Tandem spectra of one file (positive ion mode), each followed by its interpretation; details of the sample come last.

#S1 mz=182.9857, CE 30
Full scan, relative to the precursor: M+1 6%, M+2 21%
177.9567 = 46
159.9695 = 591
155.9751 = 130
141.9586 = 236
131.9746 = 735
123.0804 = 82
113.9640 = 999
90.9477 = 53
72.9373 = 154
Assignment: Reads as inorganic or metal-containing ion. Confidence 0.80. tR 12.7 min.

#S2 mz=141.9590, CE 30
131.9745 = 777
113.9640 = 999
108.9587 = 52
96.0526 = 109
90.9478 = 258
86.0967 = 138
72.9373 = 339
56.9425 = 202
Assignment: Reads as inorganic or metal-containing ion. Confidence 0.80. tR 12.7 min.

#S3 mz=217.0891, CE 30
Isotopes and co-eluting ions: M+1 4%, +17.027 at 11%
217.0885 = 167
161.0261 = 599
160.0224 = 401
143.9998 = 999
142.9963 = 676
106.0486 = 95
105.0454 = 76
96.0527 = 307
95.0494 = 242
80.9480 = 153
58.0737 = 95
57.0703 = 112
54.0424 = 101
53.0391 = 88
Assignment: Neutral losses: C4H8 to 161.0261. Small ions: 95.0494 C6H7O+, 57.0703 C4H9+, 53.0391 C4H5+. tR 12.8 min.

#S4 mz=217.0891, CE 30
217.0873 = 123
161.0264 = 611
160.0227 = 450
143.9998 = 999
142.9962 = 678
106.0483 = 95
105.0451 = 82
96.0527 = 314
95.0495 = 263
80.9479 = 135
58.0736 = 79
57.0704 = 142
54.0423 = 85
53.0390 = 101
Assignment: Neutral losses: C4H8 to 161.0264. Small ions: 95.0495 C6H7O+, 57.0704 C4H9+, 53.0390 C4H5+. tR 12.7 min.

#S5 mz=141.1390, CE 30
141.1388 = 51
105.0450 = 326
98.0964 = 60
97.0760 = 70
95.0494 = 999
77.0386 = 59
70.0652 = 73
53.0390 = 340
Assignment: Ion C8H17N2+, likely [M+H]+ of C8H16N2; structure open. Some main peaks are unassigned, so the spectrum may be mixed. The spectrum may be mixed. tR 12.7 min.

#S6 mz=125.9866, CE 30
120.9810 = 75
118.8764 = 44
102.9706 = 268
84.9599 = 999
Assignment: Reads as calcium adduct ion (CaC3H4NO2+). Confidence 0.65. tR 12.7 min.

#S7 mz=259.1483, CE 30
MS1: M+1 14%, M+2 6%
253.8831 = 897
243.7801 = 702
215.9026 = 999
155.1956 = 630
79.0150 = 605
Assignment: Reads as inorganic or metal-containing ion. A better scan would help confirm this. Confidence 0.78. tR 12.8 min.

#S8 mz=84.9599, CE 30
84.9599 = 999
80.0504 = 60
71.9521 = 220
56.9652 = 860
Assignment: Reads as inorganic or metal-containing ion. A better scan would help confirm this. Confidence 0.78. tR 12.7 min.

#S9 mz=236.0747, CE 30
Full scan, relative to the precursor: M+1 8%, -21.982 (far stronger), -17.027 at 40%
219.0480 = 999 "C12H11O2S+ (loss of NH3)"
160.1650 = 48
145.9930 = 42
141.0007 = 248 "C6H5O2S+ (loss of C6H9N)"
84.9922 = 42
51.9119 = 41
Assignment: Best ion formula, uncertain: C12H14NO2S+. Confidence 0.75. tR 12.7 min.

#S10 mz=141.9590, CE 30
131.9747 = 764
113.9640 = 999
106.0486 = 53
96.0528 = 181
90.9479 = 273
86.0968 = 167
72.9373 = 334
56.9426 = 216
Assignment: Reads as inorganic or metal-containing ion. Confidence 0.80. tR 12.8 min.

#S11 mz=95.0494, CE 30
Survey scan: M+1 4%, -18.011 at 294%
95.0493 = 999 "C6H7O+ (precursor)"
67.0546 = 66 "C5H7+ (loss of CO)"
53.0390 = 128 "C4H5+ (loss of C2H2O)"
Assignment: Ion C6H7O+, likely [M+H]+ of C6H6O; structure open. Confidence 0.86. tR 12.7 min.
Chance of each structure for C6H6O [M+H]+: Phenol, Oc1ccccc1, p=0.41; bicyclo[2.2.0]hex-5-en-2-one, O=C1CC2C=CC12, p=0.04; not listed, p=0.55

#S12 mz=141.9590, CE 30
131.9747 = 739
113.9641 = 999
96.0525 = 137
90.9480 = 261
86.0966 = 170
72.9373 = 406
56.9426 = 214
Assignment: Reads as inorganic or metal-containing ion. Confidence 0.80. tR 12.7 min.

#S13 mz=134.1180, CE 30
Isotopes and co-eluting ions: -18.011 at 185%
116.1072 = 84 "C6H14NO+ (loss of H2O)"
76.9621 = 82
72.0810 = 999 "C4H10N+ (loss of C2H6O2)"
55.0180 = 77 "C3H3O+ (loss of C3H13NO)"
Assignment: Tentatively 1-(3-hydroxypropylamino)propan-2-ol, CC(O)CNCCCO or a related isomer (C6H15NO2, [M+H]+). The candidate was generated in silico. Confidence 0.51. tR 12.7 min.
Chance of each structure for C6H15NO2 [M+H]+: 1-(3-hydroxypropylamino)propan-2-ol, CC(O)CNCCCO (in silico), p=0.51; 1-[ethyl(2-hydroxyethyl)amino]ethanol, CCN(CCO)C(C)O, p=0.03; not listed, p=0.46

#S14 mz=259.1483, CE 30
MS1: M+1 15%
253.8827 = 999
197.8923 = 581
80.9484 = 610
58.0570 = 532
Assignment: Reads as inorganic or metal-containing ion. A better scan would help confirm this. Confidence 0.78. tR 12.8 min.

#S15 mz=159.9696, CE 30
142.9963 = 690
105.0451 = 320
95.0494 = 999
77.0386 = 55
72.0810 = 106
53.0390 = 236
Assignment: No confident match or formula. The spectrum may be mixed. tR 12.8 min.

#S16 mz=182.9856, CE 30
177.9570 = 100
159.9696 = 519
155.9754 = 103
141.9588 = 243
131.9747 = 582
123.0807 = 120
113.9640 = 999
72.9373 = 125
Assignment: Reads as inorganic or metal-containing ion. Confidence 0.80. tR 12.8 min.

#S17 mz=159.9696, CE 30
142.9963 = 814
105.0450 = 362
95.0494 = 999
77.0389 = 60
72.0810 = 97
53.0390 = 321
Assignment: No annotation. The spectrum may be mixed. tR 12.7 min.

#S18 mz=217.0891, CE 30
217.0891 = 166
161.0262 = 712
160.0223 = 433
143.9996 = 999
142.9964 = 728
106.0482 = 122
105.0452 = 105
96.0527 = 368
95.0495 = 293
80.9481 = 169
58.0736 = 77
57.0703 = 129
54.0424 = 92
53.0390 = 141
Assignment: Neutral losses: C4H8 to 161.0262. Small ions: 95.0495 C6H7O+, 57.0703 C4H9+, 53.0390 C4H5+. tR 12.7 min.

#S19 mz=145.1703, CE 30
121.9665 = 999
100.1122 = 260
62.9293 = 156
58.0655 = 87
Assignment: Ion C8H21N2+, likely [M+H]+ of C8H20N2; structure open. Some main peaks are unassigned, so the spectrum may be mixed. The spectrum may be mixed. tR 12.8 min.

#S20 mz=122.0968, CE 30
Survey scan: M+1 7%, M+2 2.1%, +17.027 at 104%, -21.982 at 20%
122.0968 = 999 "C8H12N+ (precursor)"
81.0700 = 6 "C6H9+ (loss of C2H3N)"
79.0544 = 6 "C6H7+ (loss of C2H5N)"
Assignment: Composition C8H12N+; not identified further. A better scan would help confirm this. Confidence 0.98. tR 12.8 min.

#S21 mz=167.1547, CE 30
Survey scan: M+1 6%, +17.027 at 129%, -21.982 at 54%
167.1547 = 999 "C10H19N2+ (precursor)"
150.1756 = 8
138.1159 = 9
125.1076 = 129 "C7H13N2+ (loss of C3H6)"
122.0964 = 11 "C8H12N+ (loss of C2H7N)"
102.9704 = 17
84.9598 = 75
61.0905 = 7
Assignment: Composition C10H19N2+; not identified further. A better scan would help confirm this. Confidence 0.97. tR 12.7 min.

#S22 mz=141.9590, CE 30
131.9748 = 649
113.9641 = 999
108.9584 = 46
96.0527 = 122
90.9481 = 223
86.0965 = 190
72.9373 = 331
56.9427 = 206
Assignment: Reads as inorganic or metal-containing ion. Confidence 0.80. tR 12.9 min.

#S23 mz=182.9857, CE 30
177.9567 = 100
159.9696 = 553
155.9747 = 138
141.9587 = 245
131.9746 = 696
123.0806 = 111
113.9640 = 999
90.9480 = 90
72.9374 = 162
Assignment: Reads as inorganic or metal-containing ion. Confidence 0.80. tR 12.8 min.

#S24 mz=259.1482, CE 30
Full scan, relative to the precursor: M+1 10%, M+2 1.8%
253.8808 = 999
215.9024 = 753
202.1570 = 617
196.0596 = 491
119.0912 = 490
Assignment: Reads as inorganic or metal-containing ion. A better scan would help confirm this. Confidence 0.78. tR 12.7 min.

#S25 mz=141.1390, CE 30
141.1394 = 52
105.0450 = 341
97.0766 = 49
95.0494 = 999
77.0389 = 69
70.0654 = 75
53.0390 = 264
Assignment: Ion C8H17N2+, likely [M+H]+ of C8H16N2; structure open. Some main peaks are unassigned, so the spectrum may be mixed. The spectrum may be mixed. tR 12.8 min.

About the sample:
Organism: Homo sapiens
Instrument: Thermo Q Exactive Plus Orbitrap
Study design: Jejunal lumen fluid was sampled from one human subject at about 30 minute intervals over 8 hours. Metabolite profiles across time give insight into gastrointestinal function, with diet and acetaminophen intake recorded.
Method: HILIC, positive mode
Time: time point 1
Material: jejunum lumen supernatant
Run details: factor: Time point 1
Dataset: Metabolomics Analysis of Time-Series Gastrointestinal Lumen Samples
